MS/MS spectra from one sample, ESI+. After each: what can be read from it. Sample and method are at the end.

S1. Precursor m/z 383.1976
tall (>25%) at m/z 110.072, 156.077, 169.097 [C8H13N2O2+], 186.124.
medium (5-25%) at m/z 83.054, 84.043 [C4H6NO+], 84.084, 86.096 [C5H12N+], 87.055 [C3H7N2O+], 124.076 [C7H10NO+], 129.102 [C6H13N2O+], 136.074, 137.108 [C8H13N2+], 141.103 [C7H13N2O+], 141.120, 155.081 [C7H11N2O2+], 159.082, 168.116, 185.017, 214.120, 223.147 [C17H19+ loss of C5H8N2O4], 233.112, 249.100 [C16H13N2O+ loss of C6H14O3], 266.116 [C17H16NO2+ loss of C5H11NO2], 267.057, 272.140 [C17H20O3+•], 276.116, 277.143 [C16H21O4+ loss of C6H6N2], 307.127, 309.682, 324.663, 336.195, 350.166, 369.236, 380.207, 381.175.
Best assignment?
Ion formula probably C22H27N2O4+. Retention 122 s.

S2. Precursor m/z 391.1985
tall (>25%) at m/z 84.048, 86.097 [C5H12N+], 110.072, 120.080, 217.138, 233.164 [C14H21N2O+ loss of C8H7NaO2], 244.125 [C19H16+•], 245.113 [C13H18NaO3+ loss of C9H10N2], 251.156.
medium (5-25%) at m/z 84.077, 101.072, 116.067, 121.079, 129.104, 130.055, 136.077, 147.078 [C8H12NaO+], 148.063 [C8H8N2O+•], 149.065, 156.077 [C9H11NNa+], 166.088, 173.090 [C5H14N2NaO3+], 176.082 [C11H12O2+•], 195.157, 201.126, 218.085, 225.111 [C13H16NNaO+•], 226.134, 226.154, 261.161, 287.172 [C15H24N2NaO2+ loss of C7H4O], 323.155, 323.216, 351.171, 389.201, 391.198 [C22H28N2NaO3+ (precursor)].
Annotation?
Ion formula probably C22H28N2NaO3+. This scan alone may not settle the call. Retention 123 s.

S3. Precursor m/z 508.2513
tall (>25%) at m/z 110.071 [C5H8N3+], 508.251 [C22H34N7O7+ (precursor)].
medium (5-25%) at m/z 86.096 [C5H12N+], 227.114 [C9H15N4O3+], 391.209 [C18H27N6O4+ loss of C4H7NO3], 419.204 [C19H27N6O5+ loss of C3H7NO2].
short (<5%) at m/z 83.059, 93.045, 111.074, 209.104, 228.117, 420.207, 437.215, 490.241 [C22H32N7O6+ loss of H2O].
Which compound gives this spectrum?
Ion C22H34N7O7+, likely [M+H]+ of C22H33N7O7; structure open. Retention 123 s.
Candidates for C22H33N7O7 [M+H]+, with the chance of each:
- CC(C)CC(NC(=O)CNC(=O)C1CCC(=O)N1)C(=O)NC(Cc1cnc[nH]1)C(=O)NC(C)C(=O)O (in silico) 12%
- CCC(C)C(NC(=O)CNC(=O)C1CCC(=O)N1)C(=O)NC(Cc1cnc[nH]1)C(=O)NC(C)C(=O)O (in silico) 7%
- none of these 81%

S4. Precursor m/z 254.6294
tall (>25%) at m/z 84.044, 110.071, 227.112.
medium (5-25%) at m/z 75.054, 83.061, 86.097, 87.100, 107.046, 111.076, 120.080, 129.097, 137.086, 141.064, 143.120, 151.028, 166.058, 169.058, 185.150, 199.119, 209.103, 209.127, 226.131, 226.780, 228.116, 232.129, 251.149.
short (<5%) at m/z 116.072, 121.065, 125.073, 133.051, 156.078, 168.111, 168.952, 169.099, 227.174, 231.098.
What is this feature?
No confident formula. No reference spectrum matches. Retention 123 s.

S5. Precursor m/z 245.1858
tall (>25%) at m/z 86.096 [C5H12N+ loss of C7H13NO3].
medium (5-25%) at m/z 84.043 [C4H6NO+ loss of C8H19NO2], 87.100, 120.082, 121.083, 130.051 [C5H8NO3+ loss of C7H17N], 217.134, 245.188 [C12H25N2O3+ (precursor)].
short (<5%) at m/z 82.036, 84.081, 102.053, 132.100 [C6H14NO2+ loss of C6H11NO], 223.078, 228.100.
What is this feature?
Ion C12H25N2O3+, likely [M+H]+ of C12H24N2O3; structure open. Likely class: Carboxylic acids and derivatives. This scan alone may not settle the call. Retention 124 s.

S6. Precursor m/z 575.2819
tall (>25%) at m/z 120.081, 217.131, 245.128 [C14H17N2O2+], 314.172, 331.161 [C13H23N4O6+], 428.213 [C18H30N5O7+ loss of C9H9NO], 575.282 [C27H39N6O8+ (precursor)].
medium (5-25%) at m/z 98.060 [C5H8NO+], 110.071 [C5H8N3+], 115.086 [C5H11N2O+], 126.055 [C6H8NO2+], 155.093 [C6H11N4O+], 198.121 [C7H14N6O+•], 213.123 [C10H17N2O3+], 216.097 [C8H14N3O4+], 216.120, 217.082, 218.131, 226.118 [C10H16N3O3+], 234.109, 235.118, 266.125, 314.134 [C13H20N3O6+], 332.160 [C17H22N3O4+], 363.178, 419.719, 429.216, 470.240 [C24H32N5O5+ loss of C3H7NO3].
short (<5%) at m/z 84.044 [C4H6NO+], 101.070 [C4H9N2O+], 121.084, 246.131, 315.170 [C18H23N2O3+], 420.217, 468.246, 573.321.
What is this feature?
Likely NC(=O)CCC(NC(=O)C1CCCN1C(=O)C1CCCN1C(=O)C(N)Cc1ccccc1)C(=O)NC(CO)C(=O)O or a close isomer (C27H38N6O8, [M+H]+). Retention 126 s.
Candidates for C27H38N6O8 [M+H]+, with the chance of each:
- NC(=O)CCC(NC(=O)C1CCCN1C(=O)C1CCCN1C(=O)C(N)Cc1ccccc1)C(=O)NC(CO)C(=O)O 74%
- none of these 26%

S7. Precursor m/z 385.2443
tall (>25%) at m/z 84.044 [C4H6NO+], 101.071 [C4H9N2O+], 110.071 [C5H8N3+], 155.093 [C6H11N4O+], 217.118 [C9H17N2O4+ loss of C9H16N2O], 266.124 [C13H18N2O4+•], 286.177 [C13H24N3O4+ loss of C5H9NO], 315.153, 363.178, 363.680.
medium (5-25%) at m/z 86.097 [C5H12N+], 102.056 [C4H8NO2+], 169.134, 176.084, 183.148 [C10H19N2O+], 189.122 [C8H17N2O3+ loss of C10H16N2O2], 197.128 [C10H17N2O2+ loss of C8H16N2O3], 199.105, 207.123, 208.115, 211.143 [C11H19N2O2+ loss of C7H14N2O3], 213.119 [C5H17N4O5+ loss of C13H16], 235.117, 237.125, 249.098, 259.135, 270.818, 287.182, 296.159 [C14H22N3O4+ loss of C4H11NO], 300.148, 301.155, 314.170 [C14H24N3O5+ loss of C4H9N], 328.143, 349.177, 364.182, 385.244 [C18H33N4O5+ (precursor)].
Annotation?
Ion C18H33N4O5+, likely [M+H]+ of C18H32N4O5; structure open. This scan alone may not settle the call. Retention 126 s.
Candidates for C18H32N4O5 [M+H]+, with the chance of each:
- CC(C)CC(NC(=O)C1CCCN1C(=O)C(N)C(C)C)C(=O)NCC(=O)O (in silico) 6%
- CCC(C)C(NC(=O)C1CCCN1C(=O)C(N)C(C)C)C(=O)NCC(=O)O (in silico) 6%
- none of these 88%

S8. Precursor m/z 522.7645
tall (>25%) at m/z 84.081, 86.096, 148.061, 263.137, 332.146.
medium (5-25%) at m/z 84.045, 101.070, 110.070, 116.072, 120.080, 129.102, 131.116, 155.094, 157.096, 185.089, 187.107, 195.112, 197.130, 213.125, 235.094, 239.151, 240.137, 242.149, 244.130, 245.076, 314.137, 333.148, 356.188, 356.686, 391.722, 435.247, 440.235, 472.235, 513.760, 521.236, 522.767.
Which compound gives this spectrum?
Low-mass fragments fit 101.070 C4H9N2O+, 86.096 C5H12N+, 84.081 C5H10N+, 84.045 C4H6NO+. Commonly read as 86.096 (leucine or isoleucine immonium), 84.081 (lysine or pipecolate immonium), though other structures fit. No confident formula. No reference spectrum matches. Retention 127 s.

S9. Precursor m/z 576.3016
tall (>25%) at m/z 110.071 [C5H8N3+], 217.119 [C9H17N2O4+], 266.125 [C11H16N5O3+], 314.172, 419.721, 576.299 [C28H42N5O8+ (precursor)].
medium (5-25%) at m/z 84.045 [C4H6NO+], 101.071 [C4H9N2O+], 120.047, 120.081, 155.093 [C6H11N4O+], 166.061 [C7H8N3O2+], 207.126, 213.124 [C10H17N2O3+], 226.119 [C10H16N3O3+], 229.154 [C11H21N2O3+], 235.118, 245.129 [C14H17N2O2+], 249.098, 259.135, 315.173, 331.161 [C13H23N4O6+], 332.129, 350.138, 363.177, 376.192, 405.722, 420.222 [C20H30N5O5+ loss of C8H12O3], 428.214, 468.247, 468.747, 500.237 [C26H34N3O7+ loss of C2H8N2O], 573.314.
short (<5%) at m/z 181.097 [C9H13N2O2+], 185.093 [C8H13N2O3+], 217.083.
Identity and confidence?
Ion formula probably C28H42N5O8+. This scan alone may not settle the call. Retention 128 s.

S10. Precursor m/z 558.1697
tall (>25%) at m/z 120.081, 221.129 [C12H17N2O2+], 290.079, 411.100, 530.176 [C21H32N5O7S2+ loss of CO], 540.160 [C22H30N5O7S2+ loss of H2O], 558.168 [C22H32N5O8S2+ (precursor)].
medium (5-25%) at m/z 116.070 [C5H10NO2+], 121.081, 122.028 [C3H8NO2S+], 156.079, 157.064 [C11H9O+], 168.075 [C7H10N3O2+], 190.085, 195.024, 214.082 [C8H12N3O4+], 235.115, 240.098 [C10H14N3O4+], 258.106, 269.096, 272.073, 310.050, 341.093, 342.096, 350.178, 370.140, 393.090, 439.110 [C18H23N4O5S2+ loss of C4H9NO3], 457.178, 477.126 [C21H25N4O5S2+ loss of CH7NO3], 512.163 [C21H30N5O6S2+ loss of CH2O2], 513.145 [C21H29N4O7S2+ loss of CH3NO], 522.147 [C22H28N5O6S2+ loss of 2 H2O], 531.179, 541.163, 555.314.
Which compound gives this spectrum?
Ion C22H32N5O8S2+, likely [M+H]+ of C22H31N5O8S2; structure open. Retention 128 s.

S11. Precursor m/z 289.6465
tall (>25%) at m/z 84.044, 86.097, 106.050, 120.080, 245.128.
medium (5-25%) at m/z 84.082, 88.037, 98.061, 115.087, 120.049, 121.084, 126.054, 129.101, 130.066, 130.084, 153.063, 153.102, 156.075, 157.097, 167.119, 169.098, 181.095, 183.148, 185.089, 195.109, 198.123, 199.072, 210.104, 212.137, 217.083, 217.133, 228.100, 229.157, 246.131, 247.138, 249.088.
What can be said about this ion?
Low-mass fragments fit 86.097 C5H12N+, 84.044 C4H6NO+. Commonly read as 86.097 (leucine or isoleucine immonium), 84.044 (glutamate or glutamine fragment), though other structures fit. No confident formula. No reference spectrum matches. Retention 129 s.

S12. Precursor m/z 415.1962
tall (>25%) at m/z 110.071 [C5H8N3+], 129.101 [C6H13N2O+], 136.075 [C8H10NO+], 181.097 [C9H13N2O2+], 227.116 [C14H15N2O+ loss of C7H12N2O4], 244.164 [C11H22N3O3+ loss of C10H5NO2], 338.848.
medium (5-25%) at m/z 83.060 [C4H7N2+], 84.080 [C5H10N+], 86.096 [C5H12N+], 91.054 [C7H7+], 116.069, 119.050 [C8H7O+], 120.080, 137.079, 147.112 [C6H15N2O2+], 169.134 [C9H17N2O+], 176.080 [C9H10N3O+], 195.113 [C10H15N2O2+], 196.117 [C7H18NO5+], 199.108 [C9H15N2O3+], 217.133 [C13H17N2O+ loss of C8H10N2O4], 226.131 [C11H18N2O3+•], 226.158 [C16H20N+ loss of C5H7N3O5], 229.158 [C16H21O+ loss of C5H6N4O4], 239.105 [C16H15O2+ loss of C5H12N4O3], 244.136, 245.162 [C15H21N2O+ loss of C6H6N2O4], 249.097 [C11H13N4O3+ loss of C10H14O2], 298.179 [C19H24NO2+ loss of C2H3N3O3], 300.153 [C13H22N3O5+ loss of C8H5N], 339.182, 371.689, 377.191, 385.689, 407.202.
What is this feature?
Ion C21H27N4O5+, likely [M+H]+ of C21H26N4O5; structure open. This scan alone may not settle the call. Retention 130 s.

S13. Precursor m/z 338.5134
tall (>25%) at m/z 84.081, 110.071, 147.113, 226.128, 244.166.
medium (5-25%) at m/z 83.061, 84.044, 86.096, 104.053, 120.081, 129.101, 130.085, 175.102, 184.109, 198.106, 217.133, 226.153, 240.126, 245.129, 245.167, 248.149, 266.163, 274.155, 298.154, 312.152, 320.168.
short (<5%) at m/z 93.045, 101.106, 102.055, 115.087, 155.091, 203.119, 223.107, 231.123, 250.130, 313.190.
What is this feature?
Low-mass fragments fit 86.096 C5H12N+, 84.081 C5H10N+, 83.061 C4H7N2+. Commonly read as 84.081 (lysine or pipecolate immonium), though other structures fit. No confident formula. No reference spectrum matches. Retention 130 s.

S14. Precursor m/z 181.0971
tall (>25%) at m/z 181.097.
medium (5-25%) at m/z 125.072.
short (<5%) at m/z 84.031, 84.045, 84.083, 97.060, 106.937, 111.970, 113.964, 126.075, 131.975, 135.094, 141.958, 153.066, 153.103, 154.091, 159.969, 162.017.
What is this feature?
Ion formula C9H13N2O2+; adduct and structure open. This scan alone may not settle the call. Retention 130 s.

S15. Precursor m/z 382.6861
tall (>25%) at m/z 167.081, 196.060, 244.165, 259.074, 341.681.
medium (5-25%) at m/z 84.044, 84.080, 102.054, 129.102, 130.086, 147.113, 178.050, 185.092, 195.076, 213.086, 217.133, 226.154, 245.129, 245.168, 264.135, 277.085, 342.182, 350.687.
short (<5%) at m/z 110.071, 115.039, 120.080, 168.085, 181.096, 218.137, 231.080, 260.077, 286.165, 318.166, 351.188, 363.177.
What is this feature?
Low-mass fragments fit 102.054 C4H8NO2+, 84.080 C5H10N+, 84.044 C4H6NO+. No confident formula. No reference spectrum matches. Retention 132 s.

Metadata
Organism listed for the study: Homo sapiens
MS platform: maXis
Sample metadata: method: C18 reverse phase, positive ESI, maXis Impact HD; extract: SPE, 100% methanol elution; material: culture supernatant; strain: Streptococcus cristatus F0329; setting: aerobic; medium: tryptic soy broth
Dataset: HMP cultures full set
